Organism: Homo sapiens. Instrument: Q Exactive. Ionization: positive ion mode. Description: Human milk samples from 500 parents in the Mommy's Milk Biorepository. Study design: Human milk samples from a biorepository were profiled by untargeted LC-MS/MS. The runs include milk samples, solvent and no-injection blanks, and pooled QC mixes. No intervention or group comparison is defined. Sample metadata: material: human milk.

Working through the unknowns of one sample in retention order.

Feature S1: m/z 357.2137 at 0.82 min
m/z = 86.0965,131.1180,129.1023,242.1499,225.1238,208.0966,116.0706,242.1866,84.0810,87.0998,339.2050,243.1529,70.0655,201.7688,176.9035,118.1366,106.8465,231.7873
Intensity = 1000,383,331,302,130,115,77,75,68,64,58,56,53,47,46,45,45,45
[M+H]+ of C16H28N4O5; a weak lead is Ile-Gln-Pro, CCC(C)C(N)C(=O)NC(CCC(N)=O)C(=O)N1CCCC1C(=O)O or something close to it.
Peaks:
- 242.1866: C12H24N3O2+ (loss of C4H5NO3)
- 242.1499: C11H20N3O3+ (loss of C5H9NO2)
- 225.1238: C11H17N2O3+ (loss of C5H12N2O2)
- 208.0966: C11H14NO3+ (loss of C5H15N3O2)
- 131.1180: C6H15N2O+
- 129.1023: C6H13N2O+
- 116.0706: C5H10NO2+
- 86.0965: C5H12N+
- 84.0810: C5H10N+
- 70.0655: C4H8N+

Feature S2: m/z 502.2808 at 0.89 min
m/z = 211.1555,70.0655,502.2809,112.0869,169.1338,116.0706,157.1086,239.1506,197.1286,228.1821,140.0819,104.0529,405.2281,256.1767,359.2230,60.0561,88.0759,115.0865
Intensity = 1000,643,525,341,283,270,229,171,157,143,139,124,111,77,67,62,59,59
Tentative composition C21H40N7O5S+.
Peaks:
- 502.2809: C21H40N7O5S+ precursor
- 405.2281: C16H33N6O4S+ (loss of C5H7NO)
- 359.2230: C15H31N6O2S+ (loss of C6H9NO3)
- 256.1767: C11H22N5O2+
- 239.1506: C11H19N4O2+
- 228.1821: C10H22N5O+
- 211.1555: C10H19N4O+
- 197.1286: C10H17N2O2+
- 169.1338: C9H17N2O+
- 157.1086: C6H13N4O+
- 140.0819: C6H10N3O+
- 116.0706: C5H10NO2+
- 115.0865: C5H11N2O+
- 112.0869: C5H10N3+
- 104.0529: C4H10NS+
- 88.0759: C4H10NO+
- 70.0655: C4H8N+

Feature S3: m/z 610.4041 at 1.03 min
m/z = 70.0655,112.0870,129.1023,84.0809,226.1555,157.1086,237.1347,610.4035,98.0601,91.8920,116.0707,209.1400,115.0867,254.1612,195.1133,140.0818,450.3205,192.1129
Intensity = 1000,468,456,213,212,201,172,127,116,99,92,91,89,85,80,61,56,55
Tentative composition C28H52N9O6+.
Peaks:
- 610.4035: C28H52N9O6+ precursor
- 254.1612: C11H20N5O2+
- 237.1347: C11H17N4O2+
- 226.1555: C11H20N3O2+
- 209.1400: C10H17N4O+
- 195.1133: C10H15N2O2+
- 192.1129: C10H14N3O+
- 157.1086: C6H13N4O+
- 140.0818: C6H10N3O+
- 129.1023: C6H13N2O+
- 116.0707: C5H10NO2+
- 115.0867: C5H11N2O+
- 112.0870: C5H10N3+
- 98.0601: C5H8NO+
- 84.0809: C5H10N+
- 70.0655: C4H8N+

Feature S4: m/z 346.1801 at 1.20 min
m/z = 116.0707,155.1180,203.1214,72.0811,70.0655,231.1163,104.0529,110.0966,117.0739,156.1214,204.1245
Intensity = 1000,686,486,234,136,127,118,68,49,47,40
[M+H]+ of C15H27N3O4S; a weak lead is Val-Met-Pro, CSCCC(NC(=O)C(N)C(C)C)C(=O)N1CCCC1C(=O)O or something close to it.
Chance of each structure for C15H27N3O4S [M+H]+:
- Val-Met-Pro, CSCCC(NC(=O)C(N)C(C)C)C(=O)N1CCCC1C(=O)O (0.63)
- not listed (0.37)
Peaks:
- 231.1163: C10H19N2O2S+ (loss of C5H9NO2)
- 203.1214: C9H19N2OS+ (loss of C6H9NO3)
- 155.1180: C8H15N2O+ (loss of C7H13NO3S)
- 116.0707: C5H10NO2+
- 110.0966: C7H12N+
- 104.0529: C4H10NS+
- 72.0811: C4H10N+
- 70.0655: C4H8N+

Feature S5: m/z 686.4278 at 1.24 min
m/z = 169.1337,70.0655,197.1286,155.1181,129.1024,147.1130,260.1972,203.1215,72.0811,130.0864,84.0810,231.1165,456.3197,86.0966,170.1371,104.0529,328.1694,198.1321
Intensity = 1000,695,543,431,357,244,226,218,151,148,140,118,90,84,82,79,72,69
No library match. No confident formula. Small ions: 169.1337 C9H17N2O+, 155.1181 C8H15N2O+, 147.1130 C6H15N2O2+, 130.0864 C6H12NO2+, 129.1024 C6H13N2O+, 86.0966 C5H12N+, 84.0810 C5H10N+, 72.0811 C4H10N+, 70.0655 C4H8N+. Possible markers: 70.0655 (proline immonium).

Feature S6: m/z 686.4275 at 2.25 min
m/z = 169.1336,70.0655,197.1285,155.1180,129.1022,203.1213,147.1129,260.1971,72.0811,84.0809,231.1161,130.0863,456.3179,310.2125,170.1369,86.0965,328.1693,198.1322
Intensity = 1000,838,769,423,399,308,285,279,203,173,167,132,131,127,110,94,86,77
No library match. No confident formula. Small ions: 169.1336 C9H17N2O+, 155.1180 C8H15N2O+, 147.1129 C6H15N2O2+, 130.0863 C6H12NO2+, 129.1022 C6H13N2O+, 86.0965 C5H12N+, 84.0809 C5H10N+, 72.0811 C4H10N+, 70.0655 C4H8N+. Possible markers: 84.0809 (lysine or pipecolate immonium), 70.0655 (proline immonium).

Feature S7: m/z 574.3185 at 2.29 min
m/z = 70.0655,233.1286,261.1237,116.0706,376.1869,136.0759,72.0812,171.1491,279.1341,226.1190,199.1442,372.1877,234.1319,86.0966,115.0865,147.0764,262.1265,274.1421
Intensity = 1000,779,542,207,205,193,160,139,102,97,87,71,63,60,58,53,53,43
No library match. No confident formula. Small ions: 171.1491 C9H19N2O+, 147.0764 C5H11N2O3+, 136.0759 C8H10NO+, 116.0706 C5H10NO2+, 115.0865 C5H11N2O+, 86.0966 C5H12N+, 72.0812 C4H10N+, 70.0655 C4H8N+. Possible markers: 136.0759 (tyrosine immonium), 70.0655 (proline immonium).

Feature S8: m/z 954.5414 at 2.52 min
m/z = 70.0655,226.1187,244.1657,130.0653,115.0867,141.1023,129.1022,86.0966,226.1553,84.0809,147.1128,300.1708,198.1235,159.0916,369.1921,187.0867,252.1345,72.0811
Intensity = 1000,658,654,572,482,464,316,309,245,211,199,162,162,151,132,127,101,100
Tentative composition C49H80NO17+. The call may need more than this one scan.

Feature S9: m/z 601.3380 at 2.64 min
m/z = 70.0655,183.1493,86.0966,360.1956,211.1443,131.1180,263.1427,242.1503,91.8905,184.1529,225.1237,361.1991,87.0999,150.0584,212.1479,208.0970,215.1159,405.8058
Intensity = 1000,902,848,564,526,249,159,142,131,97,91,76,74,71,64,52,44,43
Tentative composition C27H49N6O7S+.
Peaks:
- 242.1503: C11H20N3O3+
- 225.1237: C11H17N2O3+
- 211.1443: C11H19N2O2+
- 208.0970: C11H14NO3+
- 183.1493: C10H19N2O+
- 150.0584: C5H12NO2S+
- 131.1180: C6H15N2O+
- 86.0966: C5H12N+
- 70.0655: C4H8N+

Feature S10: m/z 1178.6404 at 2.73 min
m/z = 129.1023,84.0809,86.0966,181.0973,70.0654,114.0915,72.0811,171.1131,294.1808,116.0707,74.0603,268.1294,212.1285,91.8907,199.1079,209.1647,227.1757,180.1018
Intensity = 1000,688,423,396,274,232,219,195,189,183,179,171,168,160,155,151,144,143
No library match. No confident formula. Small ions: 171.1131 C8H15N2O2+, 129.1023 C6H13N2O+, 116.0707 C5H10NO2+, 114.0915 C6H12NO+, 86.0966 C5H12N+, 84.0809 C5H10N+, 74.0603 C3H8NO+, 72.0811 C4H10N+, 70.0654 C4H8N+. Possible markers: 86.0966 (leucine or isoleucine immonium), 84.0809 (lysine or pipecolate immonium), 70.0654 (proline immonium).

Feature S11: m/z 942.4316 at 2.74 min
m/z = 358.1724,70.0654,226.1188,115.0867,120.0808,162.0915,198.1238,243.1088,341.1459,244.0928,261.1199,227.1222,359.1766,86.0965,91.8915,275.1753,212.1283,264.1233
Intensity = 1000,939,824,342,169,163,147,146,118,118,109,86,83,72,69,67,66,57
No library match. No confident formula. Small ions: 120.0808 C8H10N+, 115.0867 C5H11N2O+, 86.0965 C5H12N+, 70.0654 C4H8N+. Possible markers: 120.0808 (phenylalanine immonium), 70.0654 (proline immonium).

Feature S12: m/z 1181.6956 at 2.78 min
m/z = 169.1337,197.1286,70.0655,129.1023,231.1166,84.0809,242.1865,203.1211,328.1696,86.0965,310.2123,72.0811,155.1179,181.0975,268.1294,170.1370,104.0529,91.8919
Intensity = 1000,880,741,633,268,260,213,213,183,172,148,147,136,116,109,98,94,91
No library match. No confident formula. Small ions: 169.1337 C9H17N2O+, 155.1179 C8H15N2O+, 129.1023 C6H13N2O+, 86.0965 C5H12N+, 84.0809 C5H10N+, 72.0811 C4H10N+, 70.0655 C4H8N+. Possible markers: 86.0965 (leucine or isoleucine immonium), 84.0809 (lysine or pipecolate immonium), 70.0655 (proline immonium).

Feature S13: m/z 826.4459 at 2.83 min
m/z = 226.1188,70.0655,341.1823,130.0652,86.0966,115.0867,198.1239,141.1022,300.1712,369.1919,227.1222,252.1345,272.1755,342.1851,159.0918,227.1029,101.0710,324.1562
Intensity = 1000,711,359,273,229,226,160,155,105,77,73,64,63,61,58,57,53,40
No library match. No confident formula. Small ions: 159.0918 C10H11N2+, 141.1022 C7H13N2O+, 130.0652 C9H8N+, 115.0867 C5H11N2O+, 101.0710 C4H9N2O+, 86.0966 C5H12N+, 70.0655 C4H8N+. Possible markers: 130.0652 (indole methylene), 86.0966 (leucine or isoleucine immonium), 70.0655 (proline immonium).

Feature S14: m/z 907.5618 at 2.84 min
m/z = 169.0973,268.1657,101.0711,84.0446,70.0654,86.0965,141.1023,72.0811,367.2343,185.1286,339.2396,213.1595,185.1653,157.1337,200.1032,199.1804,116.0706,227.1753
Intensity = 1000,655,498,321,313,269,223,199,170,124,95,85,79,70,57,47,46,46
Tentative composition C43H75N10O11+.
Peaks:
- 367.2343: C18H31N4O4+
- 339.2396: C17H31N4O3+
- 268.1657: C13H22N3O3+
- 227.1753: C12H23N2O2+
- 213.1595: C11H21N2O2+
- 200.1032: C8H14N3O3+
- 199.1804: C11H23N2O+
- 185.1653: C10H21N2O+
- 185.1286: C9H17N2O2+
- 169.0973: C8H13N2O2+
- 157.1337: C8H17N2O+
- 141.1023: C7H13N2O+
- 116.0706: C5H10NO2+
- 101.0711: C4H9N2O+
- 86.0965: C5H12N+
- 84.0446: C4H6NO+
- 72.0811: C4H10N+
- 70.0654: C4H8N+

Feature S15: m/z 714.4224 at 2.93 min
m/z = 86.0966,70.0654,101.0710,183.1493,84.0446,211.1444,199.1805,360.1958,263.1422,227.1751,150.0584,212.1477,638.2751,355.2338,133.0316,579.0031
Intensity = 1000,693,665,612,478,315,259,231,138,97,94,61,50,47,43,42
Tentative composition C33H60N7O8S+.
Peaks:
- 263.1422: C11H23N2O3S+
- 227.1751: C12H23N2O2+
- 211.1444: C11H19N2O2+
- 199.1805: C11H23N2O+
- 183.1493: C10H19N2O+
- 150.0584: C5H12NO2S+
- 133.0316: C5H9O2S+
- 101.0710: C4H9N2O+
- 86.0966: C5H12N+
- 84.0446: C4H6NO+
- 70.0654: C4H8N+

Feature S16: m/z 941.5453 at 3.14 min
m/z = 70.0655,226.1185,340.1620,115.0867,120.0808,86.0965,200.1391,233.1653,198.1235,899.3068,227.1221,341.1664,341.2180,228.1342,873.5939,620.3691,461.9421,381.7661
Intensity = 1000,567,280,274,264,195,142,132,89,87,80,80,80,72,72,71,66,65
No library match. No confident formula. Small ions: 120.0808 C8H10N+, 115.0867 C5H11N2O+, 86.0965 C5H12N+, 70.0655 C4H8N+. Possible markers: 120.0808 (phenylalanine immonium), 86.0965 (leucine or isoleucine immonium), 70.0655 (proline immonium).

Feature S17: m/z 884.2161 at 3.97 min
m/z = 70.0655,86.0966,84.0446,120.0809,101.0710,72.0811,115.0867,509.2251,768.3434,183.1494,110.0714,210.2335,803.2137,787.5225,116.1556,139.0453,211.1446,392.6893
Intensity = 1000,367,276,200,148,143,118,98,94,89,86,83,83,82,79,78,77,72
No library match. No confident formula. Small ions: 120.0809 C8H10N+, 115.0867 C5H11N2O+, 110.0714 C5H8N3+, 101.0710 C4H9N2O+, 86.0966 C5H12N+, 84.0446 C4H6NO+, 72.0811 C4H10N+, 70.0655 C4H8N+. Possible markers: 120.0809 (phenylalanine immonium), 86.0966 (leucine or isoleucine immonium), 84.0446 (glutamate or glutamine fragment).

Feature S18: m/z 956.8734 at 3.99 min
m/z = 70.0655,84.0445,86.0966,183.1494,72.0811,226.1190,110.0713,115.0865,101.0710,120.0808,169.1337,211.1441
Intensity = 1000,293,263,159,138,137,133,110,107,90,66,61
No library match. No confident formula. Small ions: 169.1337 C9H17N2O+, 120.0808 C8H10N+, 115.0865 C5H11N2O+, 110.0713 C5H8N3+, 101.0710 C4H9N2O+, 86.0966 C5H12N+, 84.0445 C4H6NO+, 72.0811 C4H10N+, 70.0655 C4H8N+. Possible markers: 86.0966 (leucine or isoleucine immonium), 84.0445 (glutamate or glutamine fragment), 70.0655 (proline immonium).

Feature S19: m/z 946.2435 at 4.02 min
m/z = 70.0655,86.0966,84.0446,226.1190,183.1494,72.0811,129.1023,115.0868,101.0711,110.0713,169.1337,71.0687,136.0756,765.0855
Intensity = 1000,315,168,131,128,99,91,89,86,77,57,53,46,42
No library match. No confident formula. Small ions: 169.1337 C9H17N2O+, 129.1023 C6H13N2O+, 115.0868 C5H11N2O+, 110.0713 C5H8N3+, 101.0711 C4H9N2O+, 86.0966 C5H12N+, 84.0446 C4H6NO+, 72.0811 C4H10N+, 70.0655 C4H8N+. Possible markers: 86.0966 (leucine or isoleucine immonium), 84.0446 (glutamate or glutamine fragment), 70.0655 (proline immonium).

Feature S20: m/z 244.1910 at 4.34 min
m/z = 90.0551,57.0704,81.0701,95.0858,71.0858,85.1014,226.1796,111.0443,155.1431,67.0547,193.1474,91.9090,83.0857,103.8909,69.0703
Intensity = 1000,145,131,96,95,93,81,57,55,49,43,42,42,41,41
Ion C13H26NO3+, likely [M+H]+ of C13H25NO3; structure open. Class: Carboxylic acids and derivatives.
Chance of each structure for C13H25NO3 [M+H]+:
- Ala-C10:0, CCCCCCCCCC(=O)NC(C)C(=O)O (0.24)
- not listed (0.76)
Peaks:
- 226.1796: C13H24NO2+ (loss of H2O)
- 155.1431: C10H19O+ (loss of C3H7NO2)
- 111.0443: C6H7O2+ (loss of C7H19NO)
- 95.0858: C7H11+ (loss of C6H15NO3)
- 90.0551: C3H8NO2+ (loss of C10H18O)
- 85.1014: C6H13+ (loss of C7H13NO3)
- 83.0857: C6H11+ (loss of C7H15NO3)
- 81.0701: C6H9+ (loss of C7H17NO3)
- 71.0858: C5H11+ (loss of C8H15NO3)
- 69.0703: C5H9+ (loss of C8H17NO3)
- 67.0547: C5H7+ (loss of C8H19NO3)
- 57.0704: C4H9+ (loss of C9H17NO3)

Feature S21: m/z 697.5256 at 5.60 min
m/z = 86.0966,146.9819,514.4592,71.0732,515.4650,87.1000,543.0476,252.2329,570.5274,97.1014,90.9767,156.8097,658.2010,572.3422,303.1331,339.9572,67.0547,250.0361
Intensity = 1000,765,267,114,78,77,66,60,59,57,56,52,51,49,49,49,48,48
[M+Na]+ of SM 32:1;O2, C37H75N2O6P. This scan alone may not settle the call.
Peaks:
- 514.4592: C32H61NNaO2+ (loss of C5H14NO4P)
- 303.1331: C12H25NaO5P+
- 252.2329: C16H30NO+
- 146.9819: C2H5NaO4P+
- 97.1014: C7H13+
- 86.0966: C5H12N+
- 67.0547: C5H7+
